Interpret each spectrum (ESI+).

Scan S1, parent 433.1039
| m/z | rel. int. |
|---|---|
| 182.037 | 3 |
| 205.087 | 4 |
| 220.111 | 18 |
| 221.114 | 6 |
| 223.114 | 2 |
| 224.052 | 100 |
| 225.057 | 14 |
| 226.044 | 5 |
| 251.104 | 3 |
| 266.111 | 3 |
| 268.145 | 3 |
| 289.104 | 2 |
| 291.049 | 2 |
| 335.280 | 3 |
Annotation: Tentative composition C24H21N2O2S2+. Estimated probability 0.65. Elutes at 6.6 min.
Ranked candidates for C24H20N2O2S2 [M+H]+: COc1ccc(N2C(=O)C(=Cc3ccc(N(C)c4ccccc4)cc3)SC2=S)cc1: 0.38; none of these: 0.62
Annotated peaks: 224.052 = C14H10NS+; 220.111 = C16H14N+

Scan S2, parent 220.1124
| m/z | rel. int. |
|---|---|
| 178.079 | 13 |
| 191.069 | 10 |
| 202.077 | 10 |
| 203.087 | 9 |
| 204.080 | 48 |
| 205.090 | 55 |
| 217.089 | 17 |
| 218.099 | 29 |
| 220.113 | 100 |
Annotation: Tentative composition C16H14N+. This scan alone may not settle the call. Elutes at 6.7 min.

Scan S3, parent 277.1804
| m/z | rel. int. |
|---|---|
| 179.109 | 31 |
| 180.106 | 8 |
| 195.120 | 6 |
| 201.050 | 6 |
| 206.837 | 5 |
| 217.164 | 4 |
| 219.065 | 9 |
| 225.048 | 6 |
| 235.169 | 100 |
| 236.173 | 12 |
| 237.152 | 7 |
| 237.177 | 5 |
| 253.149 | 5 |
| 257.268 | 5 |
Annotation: Tentative composition C17H25O3+. This scan alone may not settle the call. Estimated probability 0.86. Elutes at 6.8 min.
Annotated peaks: 235.169 = C15H23O2+ loss of C2H2O

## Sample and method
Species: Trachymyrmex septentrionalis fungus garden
MS platform: maXis
Method: C18 reversed phase, ESI, maXis Q-TOF
Extract: dichloromethane/methanol
Material: fungus garden
Data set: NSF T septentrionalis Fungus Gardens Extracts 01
